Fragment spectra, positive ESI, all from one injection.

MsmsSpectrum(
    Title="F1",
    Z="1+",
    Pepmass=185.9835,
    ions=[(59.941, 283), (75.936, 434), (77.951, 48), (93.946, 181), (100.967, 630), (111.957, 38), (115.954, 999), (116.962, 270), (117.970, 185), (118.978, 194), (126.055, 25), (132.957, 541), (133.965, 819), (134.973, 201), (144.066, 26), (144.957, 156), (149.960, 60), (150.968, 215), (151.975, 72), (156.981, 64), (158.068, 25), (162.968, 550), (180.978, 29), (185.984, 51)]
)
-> Likely inorganic or metal-containing ion. It comes off at 0.5 min.

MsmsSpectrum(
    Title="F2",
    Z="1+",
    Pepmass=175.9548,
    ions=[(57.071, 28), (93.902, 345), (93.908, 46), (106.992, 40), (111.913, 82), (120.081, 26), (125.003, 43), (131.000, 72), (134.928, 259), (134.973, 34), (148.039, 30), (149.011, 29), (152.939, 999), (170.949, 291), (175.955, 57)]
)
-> Likely inorganic or metal-containing ion. It comes off at 0.5 min.

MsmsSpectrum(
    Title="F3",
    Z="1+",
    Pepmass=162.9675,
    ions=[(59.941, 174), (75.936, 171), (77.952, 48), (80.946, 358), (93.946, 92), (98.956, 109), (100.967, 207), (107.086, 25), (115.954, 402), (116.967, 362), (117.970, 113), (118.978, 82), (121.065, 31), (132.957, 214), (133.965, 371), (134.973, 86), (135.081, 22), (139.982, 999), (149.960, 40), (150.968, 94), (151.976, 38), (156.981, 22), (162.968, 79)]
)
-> Likely inorganic or metal-containing ion. It comes off at 0.5 min.

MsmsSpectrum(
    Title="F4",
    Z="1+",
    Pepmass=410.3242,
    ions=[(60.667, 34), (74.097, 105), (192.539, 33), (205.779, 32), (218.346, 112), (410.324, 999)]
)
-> Composition C22H45NNaO4+; not identified further. This ion alone may not settle the call. It comes off at 9.4 min.

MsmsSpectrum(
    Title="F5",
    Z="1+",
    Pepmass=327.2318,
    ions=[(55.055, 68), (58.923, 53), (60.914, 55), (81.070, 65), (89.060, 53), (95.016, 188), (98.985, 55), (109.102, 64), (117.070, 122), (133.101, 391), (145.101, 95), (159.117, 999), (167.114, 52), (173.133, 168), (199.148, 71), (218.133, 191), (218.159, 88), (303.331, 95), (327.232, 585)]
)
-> Ion C22H31O2+, likely [M+H]+ of C22H30O2; structure open. It comes off at 9.5 min.
Peak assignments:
- 55.055 C4H7+
- 81.070 C6H9+
- 109.102 C8H13+
- 117.070 C9H9+
- 133.101 C10H13+
- 145.101 C11H13+
- 159.117 C12H15+
- 173.133 C13H17+
- 199.148 C15H19+
- 327.232 C22H31O2+ precursor
Ranked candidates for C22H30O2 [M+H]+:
- CC(C)c1ccc2c(c1)CCC1C(C)(C=CC(=O)O)CCCC21C 0.32
- C=Cc1cc2c(cc1C(C)C)CCC1C(C)(C(=O)O)CCCC21C 0.17
- not listed 0.51

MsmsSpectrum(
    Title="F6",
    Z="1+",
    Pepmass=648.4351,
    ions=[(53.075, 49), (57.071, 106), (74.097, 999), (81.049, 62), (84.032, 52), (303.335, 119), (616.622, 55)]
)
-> No confident formula. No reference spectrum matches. It comes off at 9.8 min.

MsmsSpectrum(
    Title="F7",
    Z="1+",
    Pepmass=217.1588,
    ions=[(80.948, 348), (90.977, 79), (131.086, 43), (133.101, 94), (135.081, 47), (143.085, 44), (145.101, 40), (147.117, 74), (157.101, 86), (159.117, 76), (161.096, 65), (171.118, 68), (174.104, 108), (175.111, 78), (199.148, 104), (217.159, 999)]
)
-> Composition C15H21O+; not identified further. It comes off at 10.0 min.
Peak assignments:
- 131.086 C10H11+ loss of C5H10O
- 133.101 C10H13+ loss of C5H8O
- 135.081 C9H11O+ loss of C6H10
- 145.101 C11H13+ loss of C4H8O
- 147.117 C11H15+ loss of C4H6O
- 157.101 C12H13+ loss of C3H8O
- 159.117 C12H15+ loss of C3H6O
- 161.096 C11H13O+ loss of C4H8
- 171.118 C13H15+ loss of C2H6O
- 174.104 C12H14O+•
- 175.111 C12H15O+ loss of C3H6
- 199.148 C15H19+ loss of H2O
- 217.159 C15H21O+ precursor

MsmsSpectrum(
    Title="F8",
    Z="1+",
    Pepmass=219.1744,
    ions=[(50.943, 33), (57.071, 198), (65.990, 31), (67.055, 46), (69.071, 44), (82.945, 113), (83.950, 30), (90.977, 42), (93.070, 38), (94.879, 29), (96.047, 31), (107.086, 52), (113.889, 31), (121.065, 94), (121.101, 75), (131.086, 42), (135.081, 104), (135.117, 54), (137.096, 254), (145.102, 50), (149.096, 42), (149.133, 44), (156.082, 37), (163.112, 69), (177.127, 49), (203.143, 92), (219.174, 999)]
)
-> Composition C15H23O+; not identified further. It comes off at 10.1 min.
Peak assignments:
- 57.071 C4H9+
- 67.055 C5H7+
- 69.071 C5H9+
- 93.070 C7H9+
- 107.086 C8H11+
- 121.065 C8H9O+ loss of C7H14
- 121.101 C9H13+ loss of C6H10O
- 131.086 C10H11+ loss of C5H12O
- 135.081 C9H11O+ loss of C6H12
- 135.117 C10H15+ loss of C5H8O
- 137.096 C9H13O+ loss of C6H10
- 145.102 C11H13+ loss of C4H10O
- 149.096 C10H13O+ loss of C5H10
- 149.133 C11H17+ loss of C4H6O
- 163.112 C11H15O+ loss of C4H8
- 177.127 C12H17O+ loss of C3H6
- 203.143 C14H19O+ loss of CH4
- 219.174 C15H23O+ precursor
Ranked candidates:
- 3,5-Di-tert-butyl-4-hydroxybenzyl alcohol, CC(C)(C)c1cc(CO)cc(C(C)(C)C)c1O as [M+H-H2O]+ 0.30
- 3,5-Di-tert-butylbenzaldehyde, CC(C)(C)c1cc(C=O)cc(C(C)(C)C)c1 as [M+H]+ 0.09
- C=C1C=C(C(C)(C)C)C(=O)C(C(C)(C)C)=C1 as [M+H]+ 0.03
- not listed 0.58

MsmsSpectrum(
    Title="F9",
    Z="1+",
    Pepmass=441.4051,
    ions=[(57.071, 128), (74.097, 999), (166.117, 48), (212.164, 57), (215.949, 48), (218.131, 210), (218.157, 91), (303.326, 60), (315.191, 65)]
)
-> Ranked ion formulas (unconfirmed): C26H53N2O3+ (62% of fragment height). The first would be C26H52N2O3 as [M+H]+. Under C26H53N2O3+: assigned ions: 212.164 C12H22NO2+, 74.097 C4H12N+, 57.071 C4H9+. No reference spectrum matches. It comes off at 10.2 min.

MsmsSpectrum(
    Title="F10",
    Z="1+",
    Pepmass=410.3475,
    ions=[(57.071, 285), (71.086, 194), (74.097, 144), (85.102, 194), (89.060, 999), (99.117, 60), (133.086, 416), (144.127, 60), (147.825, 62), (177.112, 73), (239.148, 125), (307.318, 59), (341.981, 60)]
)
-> Tentatively 2-[2-[2-[2-(2-undecoxyethoxy)ethoxy]ethoxy]ethoxy]ethanol, CCCCCCCCCCCOCCOCCOCCOCCOCCO or a related isomer (C21H44O6, [M+NH4]+). Likely class: Organooxygen compounds. It comes off at 10.2 min.
Peak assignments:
- 57.071 C4H9+
- 71.086 C5H11+
- 85.102 C6H13+
- 99.117 C7H15+
Ranked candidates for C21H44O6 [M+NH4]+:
- 2-[2-[2-[2-(2-undecoxyethoxy)ethoxy]ethoxy]ethoxy]ethanol, CCCCCCCCCCCOCCOCCOCCOCCOCCO 0.56
- CC(C)CCCCCCCCOCCOCCOCCOCCOCCO 0.06
- CCCCCCCC(C)CCOCCOCCOCCOCCOCCO 0.05
- CCC(C)CCCCCCCOCCOCCOCCOCCOCCO 0.05
- not listed 0.28

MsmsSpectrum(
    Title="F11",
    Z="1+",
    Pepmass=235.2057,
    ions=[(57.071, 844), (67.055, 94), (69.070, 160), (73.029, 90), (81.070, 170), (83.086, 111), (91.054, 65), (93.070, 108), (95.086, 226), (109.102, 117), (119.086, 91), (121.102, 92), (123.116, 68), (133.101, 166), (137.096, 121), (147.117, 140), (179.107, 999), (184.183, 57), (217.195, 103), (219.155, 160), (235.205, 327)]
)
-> Composition C16H27O+; not identified further. It comes off at 10.2 min.
Peak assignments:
- 57.071 C4H9+
- 67.055 C5H7+
- 69.070 C5H9+
- 81.070 C6H9+
- 83.086 C6H11+
- 91.054 C7H7+
- 93.070 C7H9+
- 95.086 C7H11+
- 109.102 C8H13+
- 119.086 C9H11+
- 121.102 C9H13+
- 133.101 C10H13+
- 137.096 C9H13O+ loss of C7H14
- 147.117 C11H15+ loss of C5H12O
- 217.195 C16H25+ loss of H2O
- 235.205 C16H27O+ precursor

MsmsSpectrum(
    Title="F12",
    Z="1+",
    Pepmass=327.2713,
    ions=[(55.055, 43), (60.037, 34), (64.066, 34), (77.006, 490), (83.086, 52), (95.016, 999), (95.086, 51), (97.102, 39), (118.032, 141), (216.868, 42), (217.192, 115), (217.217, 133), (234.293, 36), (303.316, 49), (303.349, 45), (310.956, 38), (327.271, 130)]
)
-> No confident formula. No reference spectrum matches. It comes off at 10.5 min.

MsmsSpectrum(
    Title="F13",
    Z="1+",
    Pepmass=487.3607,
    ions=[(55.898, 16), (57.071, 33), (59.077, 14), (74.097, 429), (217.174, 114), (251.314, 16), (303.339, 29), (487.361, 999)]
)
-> Composition C25H52NaO7+; not identified further. This ion alone may not settle the call. It comes off at 10.7 min.

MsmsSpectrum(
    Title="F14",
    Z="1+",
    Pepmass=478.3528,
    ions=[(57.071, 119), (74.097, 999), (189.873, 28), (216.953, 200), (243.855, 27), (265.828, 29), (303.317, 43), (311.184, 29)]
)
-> Ranked ion formulas (unconfirmed): C28H48NO5+ (50% of fragment height). The first would be C28H47NO5 as [M+H]+. Under C28H48NO5+: assigned ions: 74.097 C4H12N+, 57.071 C4H9+. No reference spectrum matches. It comes off at 10.8 min.

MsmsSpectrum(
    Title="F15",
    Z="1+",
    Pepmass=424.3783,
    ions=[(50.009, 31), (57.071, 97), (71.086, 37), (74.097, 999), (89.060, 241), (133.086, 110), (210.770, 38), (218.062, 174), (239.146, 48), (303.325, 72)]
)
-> Best ion formula, uncertain: C26H50NO3+. It comes off at 10.9 min.
Peak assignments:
- 57.071 C4H9+
- 74.097 C4H12N+

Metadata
Instrument: Q Exactive HF
Study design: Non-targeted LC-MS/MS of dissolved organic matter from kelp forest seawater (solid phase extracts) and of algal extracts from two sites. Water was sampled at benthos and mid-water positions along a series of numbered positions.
Run type: blank
Dataset: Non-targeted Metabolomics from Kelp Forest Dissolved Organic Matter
